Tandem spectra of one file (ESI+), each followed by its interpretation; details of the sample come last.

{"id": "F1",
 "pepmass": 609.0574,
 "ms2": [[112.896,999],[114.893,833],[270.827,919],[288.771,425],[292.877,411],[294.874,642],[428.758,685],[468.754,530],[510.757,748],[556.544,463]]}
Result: Reads as inorganic or metal-containing ion. A better scan would help confirm this. It comes off at 0.4 min.

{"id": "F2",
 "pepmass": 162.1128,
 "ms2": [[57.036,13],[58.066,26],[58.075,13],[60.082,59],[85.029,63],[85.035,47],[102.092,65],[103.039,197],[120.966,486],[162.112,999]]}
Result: Composition C7H16NO3+; not identified further. It comes off at 0.4 min.

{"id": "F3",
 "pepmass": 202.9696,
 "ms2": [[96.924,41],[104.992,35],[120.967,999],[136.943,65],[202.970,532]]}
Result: Likely salt cluster ion: C2H6O6PNa2+. It comes off at 0.4 min.

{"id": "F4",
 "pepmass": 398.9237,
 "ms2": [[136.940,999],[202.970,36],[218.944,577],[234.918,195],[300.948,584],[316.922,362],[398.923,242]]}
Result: Reads as inorganic or metal-containing ion. It comes off at 0.4 min.

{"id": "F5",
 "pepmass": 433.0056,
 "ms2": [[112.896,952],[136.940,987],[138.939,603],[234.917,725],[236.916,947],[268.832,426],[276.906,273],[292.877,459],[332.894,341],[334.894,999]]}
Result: Reads as inorganic or metal-containing ion. It comes off at 0.4 min.

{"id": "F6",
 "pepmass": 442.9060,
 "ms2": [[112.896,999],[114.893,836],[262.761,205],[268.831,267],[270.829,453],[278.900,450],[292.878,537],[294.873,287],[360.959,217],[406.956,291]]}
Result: Reads as inorganic or metal-containing ion. It comes off at 0.4 min.

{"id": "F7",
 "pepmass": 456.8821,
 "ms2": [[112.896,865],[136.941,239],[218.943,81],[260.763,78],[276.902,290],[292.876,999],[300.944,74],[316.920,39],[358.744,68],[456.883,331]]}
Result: Reads as inorganic or metal-containing ion. It comes off at 0.4 min.

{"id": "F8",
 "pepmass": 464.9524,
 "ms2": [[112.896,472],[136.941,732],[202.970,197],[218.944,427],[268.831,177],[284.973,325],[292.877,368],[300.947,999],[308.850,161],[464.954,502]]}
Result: Reads as inorganic or metal-containing ion. It comes off at 0.4 min.

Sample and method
Sample origin: Homo sapiens
Method: positive mode QTOF
Material: fasted plasma
Clinical group: bipolar disorder (type I)
Dataset: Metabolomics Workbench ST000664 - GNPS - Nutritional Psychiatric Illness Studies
